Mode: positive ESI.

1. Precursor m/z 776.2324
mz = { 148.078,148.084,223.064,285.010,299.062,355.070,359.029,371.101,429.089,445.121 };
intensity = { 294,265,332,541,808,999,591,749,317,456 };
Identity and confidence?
Likely siloxane background ion. It comes off at 1026 s.

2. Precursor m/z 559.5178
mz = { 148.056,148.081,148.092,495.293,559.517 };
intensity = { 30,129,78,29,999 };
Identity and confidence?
Tentative composition C34H68N2NaO2+. This ion alone may not settle the call. It comes off at 1028 s.

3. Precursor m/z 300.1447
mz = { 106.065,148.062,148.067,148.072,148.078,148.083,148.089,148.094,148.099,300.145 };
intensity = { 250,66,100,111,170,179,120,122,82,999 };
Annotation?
Small ions: 106.065 C7H8N+. No formula scored well. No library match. It comes off at 1061 s.

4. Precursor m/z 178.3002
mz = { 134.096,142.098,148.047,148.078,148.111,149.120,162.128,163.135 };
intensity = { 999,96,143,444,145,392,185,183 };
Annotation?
No formula scored well. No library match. It comes off at 1061 s.

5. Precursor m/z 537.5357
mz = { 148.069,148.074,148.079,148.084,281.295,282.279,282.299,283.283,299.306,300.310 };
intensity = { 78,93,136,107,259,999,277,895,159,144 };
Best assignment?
Likely formula C34H68N2O2 ([M+H]+, ion C34H69N2O2+). Some main peaks are unassigned, so the spectrum may be mixed. It comes off at 1025 s.

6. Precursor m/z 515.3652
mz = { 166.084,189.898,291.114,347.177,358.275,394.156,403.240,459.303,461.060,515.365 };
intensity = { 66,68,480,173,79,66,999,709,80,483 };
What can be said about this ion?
Likely formula C32H51O3P ([M+H]+, ion C32H52O3P+). Likely class: Benzene and substituted derivatives. It comes off at 1030 s.
Chance of each structure for C32H51O3P [M+H]+: 0.21 Irgafos 38, CCOP(Oc1c(C)cc(C(C)(C)C)cc1C(C)(C)C)Oc1c(C)cc(C(C)(C)C)cc1C(C)(C)C | 0.07 CCCCOP(Oc1ccc(C(C)(C)C)cc1C(C)(C)C)Oc1ccc(C(C)(C)C)cc1C(C)(C)C (in silico) | 0.07 tert-butyl bis(2,4-ditert-butylphenyl) phosphite, CC(C)(C)OP(Oc1ccc(C(C)(C)C)cc1C(C)(C)C)Oc1ccc(C(C)(C)C)cc1C(C)(C)C | 0.65 other
Peaks: 291.114: C16H20O3P+ | 347.177: C20H28O3P+ | 403.240: C24H36O3P+ | 459.303: C28H44O3P+ (C4H8 lost) | 515.365: precursor

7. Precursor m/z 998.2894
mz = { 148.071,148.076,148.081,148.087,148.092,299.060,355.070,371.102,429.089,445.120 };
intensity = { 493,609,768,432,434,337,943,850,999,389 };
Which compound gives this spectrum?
Likely siloxane background ion. A better scan would help confirm this. It comes off at 1056 s.

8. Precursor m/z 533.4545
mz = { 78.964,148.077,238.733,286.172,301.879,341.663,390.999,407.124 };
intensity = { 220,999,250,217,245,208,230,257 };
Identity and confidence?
Tentative composition C32H62NaO4+. This ion alone may not settle the call. Some main peaks are unassigned, so the spectrum may be mixed. It comes off at 1021 s.

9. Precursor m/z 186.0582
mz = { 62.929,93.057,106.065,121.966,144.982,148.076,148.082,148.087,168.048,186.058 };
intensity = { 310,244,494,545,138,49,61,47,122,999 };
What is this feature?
Likely metal adduct ion. It comes off at 1017 s.

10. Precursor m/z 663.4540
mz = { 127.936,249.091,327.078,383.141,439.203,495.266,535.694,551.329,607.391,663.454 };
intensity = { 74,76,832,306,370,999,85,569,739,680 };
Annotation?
Mass differences fit C4H8 to 607.391. Candidate ion formulas, none certain: C42H64O4P+ (score 0.46, explains 62%). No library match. It comes off at 1059 s.

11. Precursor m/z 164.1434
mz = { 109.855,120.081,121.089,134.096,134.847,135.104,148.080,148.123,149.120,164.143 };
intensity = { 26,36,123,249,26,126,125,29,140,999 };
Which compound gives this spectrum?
The ion is C11H18N+. It comes off at 1071 s.

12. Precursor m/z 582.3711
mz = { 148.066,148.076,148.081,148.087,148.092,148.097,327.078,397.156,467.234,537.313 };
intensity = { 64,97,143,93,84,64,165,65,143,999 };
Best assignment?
Mass differences fit C2H7N to 537.313. No formula scored well. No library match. It comes off at 1016 s.

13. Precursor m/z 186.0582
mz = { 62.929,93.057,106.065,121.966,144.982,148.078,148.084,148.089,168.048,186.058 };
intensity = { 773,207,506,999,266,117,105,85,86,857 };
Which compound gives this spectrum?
Likely metal adduct ion. It comes off at 1057 s.

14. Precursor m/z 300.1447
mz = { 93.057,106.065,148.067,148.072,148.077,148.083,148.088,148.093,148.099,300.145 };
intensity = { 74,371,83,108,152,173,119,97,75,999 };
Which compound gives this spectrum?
Small ions: 106.065 C7H8N+. No formula scored well. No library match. It comes off at 1037 s.

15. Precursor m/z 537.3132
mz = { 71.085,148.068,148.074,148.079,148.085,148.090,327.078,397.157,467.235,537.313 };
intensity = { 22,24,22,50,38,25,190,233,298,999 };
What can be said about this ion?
Likely formula C33H45O4P ([M+H]+, ion C33H46O4P+). It comes off at 1014 s.
Chance of each structure for C33H45O4P [M+H]+: 0.18 tris[4-(2-methylbutan-2-yl)phenyl] phosphate, CCC(C)(C)c1ccc(OP(=O)(Oc2ccc(C(C)(C)CC)cc2)Oc2ccc(C(C)(C)CC)cc2)cc1 | 0.08 tris[2-(2-methylbutan-2-yl)phenyl] phosphate, CCC(C)(C)c1ccccc1OP(=O)(Oc1ccccc1C(C)(C)CC)Oc1ccccc1C(C)(C)CC | 0.07 tris(4-pentylphenyl) phosphate, CCCCCc1ccc(OP(=O)(Oc2ccc(CCCCC)cc2)Oc2ccc(CCCCC)cc2)cc1 | 0.67 other
Peaks: 71.085: C5H11+ | 327.078: C18H16O4P+ | 397.157: C23H26O4P+ | 467.235: C28H36O4P+ (C5H10 lost) | 537.313: precursor

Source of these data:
Species: Escherichia coli
Mass spectrometer: Orbitrap Fusion Lumos
Preparation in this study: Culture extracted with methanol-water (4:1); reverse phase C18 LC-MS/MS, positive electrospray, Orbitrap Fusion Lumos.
Bile acid set: conjugated (TG)
Method: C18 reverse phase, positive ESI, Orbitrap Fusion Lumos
Strain: BL21(DE3)
Extract: methanol-water (4:1)
Genotype: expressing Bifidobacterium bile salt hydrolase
Treatment: untreated
Material: bacterial culture
Project: Bile salt hydrolase (BSH) recombinant Escherichia coli treated with Cholic acid / Deoxycholic acid, and Taurocholic acid / Glyocholic acid
